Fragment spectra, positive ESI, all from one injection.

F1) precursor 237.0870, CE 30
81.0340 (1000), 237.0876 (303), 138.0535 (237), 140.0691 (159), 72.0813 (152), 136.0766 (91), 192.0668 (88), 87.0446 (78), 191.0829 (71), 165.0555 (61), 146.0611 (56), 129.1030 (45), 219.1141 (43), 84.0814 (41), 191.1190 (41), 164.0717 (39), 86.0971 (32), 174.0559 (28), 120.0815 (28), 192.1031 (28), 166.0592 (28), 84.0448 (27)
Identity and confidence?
Tentative composition C11H13N2O4+. This scan alone may not settle the call.

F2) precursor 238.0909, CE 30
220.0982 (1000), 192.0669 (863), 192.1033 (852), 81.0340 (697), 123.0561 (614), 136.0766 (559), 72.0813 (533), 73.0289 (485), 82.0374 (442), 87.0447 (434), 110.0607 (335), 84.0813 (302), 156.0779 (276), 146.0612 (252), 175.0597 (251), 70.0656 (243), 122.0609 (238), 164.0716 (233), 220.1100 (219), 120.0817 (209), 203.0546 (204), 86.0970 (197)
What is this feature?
Losses from the precursor: H2O + NH3 to 203.0546. Fragments with one fitting formula: 156.0779 C6H10N3O2+, 136.0766 C8H10NO+, 110.0607 C6H8NO+, 87.0447 C4H7O2+, 84.0813 C5H10N+, 81.0340 C5H5O+, 73.0289 C3H5O2+, 72.0813 C4H10N+. Commonly read as 136.0766 (tyrosine immonium), 84.0813 (lysine or pipecolate immonium), though other structures fit. No confident formula. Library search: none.

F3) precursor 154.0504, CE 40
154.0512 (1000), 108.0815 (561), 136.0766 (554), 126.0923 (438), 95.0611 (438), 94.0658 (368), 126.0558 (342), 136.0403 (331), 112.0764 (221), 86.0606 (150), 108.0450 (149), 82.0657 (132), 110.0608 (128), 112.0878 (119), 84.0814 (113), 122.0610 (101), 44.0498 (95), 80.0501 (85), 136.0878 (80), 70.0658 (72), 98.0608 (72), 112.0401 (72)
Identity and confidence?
Losses from the precursor: H2O to 136.0403, CO to 126.0558, CO2 to 110.0608, CH2O2 to 108.0450. Fragments: 136.0403 C7H6NO2+, 126.0558 C6H8NO2+, 108.0450 C6H6NO+, 82.0657 C5H8N+. Ion C7H8NO3+, likely [M+H]+ of C7H7NO3; structure open.

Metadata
Acquired on: Thermo Orbitrap Exploris 480
Extract: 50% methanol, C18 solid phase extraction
Clinical group: healthy control
Material: feces
Run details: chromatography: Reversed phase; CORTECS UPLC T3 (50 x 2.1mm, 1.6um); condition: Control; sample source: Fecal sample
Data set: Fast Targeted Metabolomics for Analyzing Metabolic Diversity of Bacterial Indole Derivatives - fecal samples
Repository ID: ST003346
